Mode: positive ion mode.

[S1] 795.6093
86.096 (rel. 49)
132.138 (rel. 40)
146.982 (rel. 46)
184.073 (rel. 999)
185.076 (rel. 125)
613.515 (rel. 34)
Probably PC O-38:5, C46H84NO7P, as [M+H]+. The selected precursor is its M+1 isotope peak. Confidence 0.83. It comes off at 14.6 min. CE 30.

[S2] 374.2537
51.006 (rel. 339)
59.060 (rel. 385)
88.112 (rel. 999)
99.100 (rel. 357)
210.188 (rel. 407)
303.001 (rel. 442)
Ion formula probably C19H36NO6+. A better scan would help confirm this. Much of the strong signal is not assigned to this ion. The spectrum may be mixed. It comes off at 14.6 min. CE 30.

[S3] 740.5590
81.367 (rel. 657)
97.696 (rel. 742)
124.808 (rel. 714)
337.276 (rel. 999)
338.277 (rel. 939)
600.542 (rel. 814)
Ion formula probably C42H79NO7P+. Much of the strong signal is not assigned to this ion. It comes off at 14.6 min. CE 30.

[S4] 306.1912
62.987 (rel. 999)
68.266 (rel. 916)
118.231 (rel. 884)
Ion formula probably C14H28NO6+. A better scan would help confirm this. Much of the strong signal is not assigned to this ion. It comes off at 14.6 min. CE 30.

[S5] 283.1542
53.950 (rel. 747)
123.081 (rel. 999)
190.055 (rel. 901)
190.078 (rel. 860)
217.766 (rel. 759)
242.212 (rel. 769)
Ion formula probably C15H23O5+. This ion alone may not settle the call. Much of the strong signal is not assigned to this ion. The spectrum may be mixed. It comes off at 14.6 min. CE 30.

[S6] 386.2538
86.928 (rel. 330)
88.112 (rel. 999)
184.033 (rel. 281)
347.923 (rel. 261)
Ion formula probably C20H36NO6+. A better scan would help confirm this. Confidence 0.77. The spectrum may be mixed. It comes off at 14.6 min. CE 30.
Peak formulas, by exact mass: m/z 88.112 C5H14N+

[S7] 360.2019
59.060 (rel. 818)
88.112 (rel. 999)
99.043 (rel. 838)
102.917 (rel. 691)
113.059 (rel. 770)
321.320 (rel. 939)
Ion formula probably C17H30NO7+. This ion alone may not settle the call. Confidence 0.60. The spectrum may be mixed. It comes off at 14.6 min. CE 30.
Peak formulas, by exact mass: m/z 88.112 C5H14N+; m/z 99.043 C5H7O2+; m/z 113.059 C6H9O2+

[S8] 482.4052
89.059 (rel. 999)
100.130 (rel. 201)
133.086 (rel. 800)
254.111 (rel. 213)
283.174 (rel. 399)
C25H56NO7+; most likely C25H52O7 as [M+NH4]+. No structure assigned. A better scan would help confirm this. Confidence 0.92. It comes off at 14.6 min. CE 30.
Structure candidates for C25H52O7 [M+NH4]+, most likely first: CCCCCCCCCCCCCOCCOCCOCCOCCOCCOCCO, p=30%; CCCCCCCCCCCC(C)OCCOCCOCCOCCOCCOCCO (in silico), p=4%; CC(C)CCCCCCCCCCOCCOCCOCCOCCOCCOCCO, p=3%; not listed, p=63%
Peak formulas, by exact mass: m/z 283.174 C12H27O7+

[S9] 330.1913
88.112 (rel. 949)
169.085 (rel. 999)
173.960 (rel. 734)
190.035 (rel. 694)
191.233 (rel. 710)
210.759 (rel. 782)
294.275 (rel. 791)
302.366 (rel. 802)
Ion formula probably C16H28NO6+. A better scan would help confirm this. Much of the strong signal is not assigned to this ion. The spectrum may be mixed. It comes off at 14.6 min. CE 30.

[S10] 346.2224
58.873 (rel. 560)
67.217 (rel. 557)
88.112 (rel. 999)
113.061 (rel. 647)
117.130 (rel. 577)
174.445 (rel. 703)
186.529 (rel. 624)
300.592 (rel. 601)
Ion formula probably C17H32NO6+. A better scan would help confirm this. Much of the strong signal is not assigned to this ion. It comes off at 14.6 min. CE 30.

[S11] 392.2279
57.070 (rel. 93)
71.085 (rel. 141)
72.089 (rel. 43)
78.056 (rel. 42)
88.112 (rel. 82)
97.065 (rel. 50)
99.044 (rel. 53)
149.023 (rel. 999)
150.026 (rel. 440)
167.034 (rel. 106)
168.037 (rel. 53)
Ion formula probably C18H34NO8+. This spectrum alone may not be enough to confirm it. Confidence 0.73. The spectrum may be mixed. It comes off at 14.6 min. CE 30.
Peak formulas, by exact mass: m/z 57.070 C4H9+; m/z 71.085 C5H11+; m/z 97.065 C6H9O+; m/z 99.044 C5H7O2+; m/z 149.023 C8H5O3+; m/z 167.034 C8H7O4+

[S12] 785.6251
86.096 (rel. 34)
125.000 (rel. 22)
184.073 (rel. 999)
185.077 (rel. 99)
Ion formula probably C45H87NO7P+. It comes off at 14.6 min. CE 30.

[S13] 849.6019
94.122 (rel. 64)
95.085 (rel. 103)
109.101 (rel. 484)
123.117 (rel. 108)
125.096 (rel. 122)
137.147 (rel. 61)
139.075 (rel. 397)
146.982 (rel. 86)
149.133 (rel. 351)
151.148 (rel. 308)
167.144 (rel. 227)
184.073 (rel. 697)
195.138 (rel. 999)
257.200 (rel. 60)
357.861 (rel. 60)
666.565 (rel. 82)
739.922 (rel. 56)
Low-mass fragments fit 151.148 C11H19+, 149.133 C11H17+, 139.075 C8H11O2+, 123.117 C9H15+, 109.101 C8H13+, 95.085 C7H11+. Formula: undetermined. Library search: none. It comes off at 14.6 min. CE 30.

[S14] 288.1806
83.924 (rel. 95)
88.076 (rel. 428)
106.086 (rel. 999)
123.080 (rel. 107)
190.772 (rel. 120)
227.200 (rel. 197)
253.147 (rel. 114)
Ion formula C14H26NO5+; adduct and structure open. A better scan would help confirm this. Confidence 0.96. The spectrum may be mixed. It comes off at 14.6 min. CE 30.
Peak formulas, by exact mass: m/z 88.076 C4H10NO+; m/z 106.086 C4H12NO2+; m/z 123.080 C8H11O+

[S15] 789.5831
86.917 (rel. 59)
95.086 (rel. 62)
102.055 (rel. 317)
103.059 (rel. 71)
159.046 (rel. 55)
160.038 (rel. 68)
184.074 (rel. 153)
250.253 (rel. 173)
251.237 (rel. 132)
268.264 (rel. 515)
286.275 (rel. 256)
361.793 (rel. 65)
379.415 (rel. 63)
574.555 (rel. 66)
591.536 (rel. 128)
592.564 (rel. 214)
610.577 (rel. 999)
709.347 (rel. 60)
Ion formula probably C43H83NO9P+. It comes off at 14.6 min. CE 30.

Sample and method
Organism: Caenorhabditis elegans
MS platform: Thermo Orbitrap ID-X Tribrid
This injection: medium: NGM plates with OP50, 51 mM NaCl; material: whole worms (day 1 adults); time: day 1 adult; genotype: osm-8(dr170) ptr-23(dr180) double mutant; method: positive mode lipidomics, C18; chromatography: Reversed phase; Thermo Accucore Vanquish C18+ UHPLC (100 x 2.1mm, 1.5um)
Study: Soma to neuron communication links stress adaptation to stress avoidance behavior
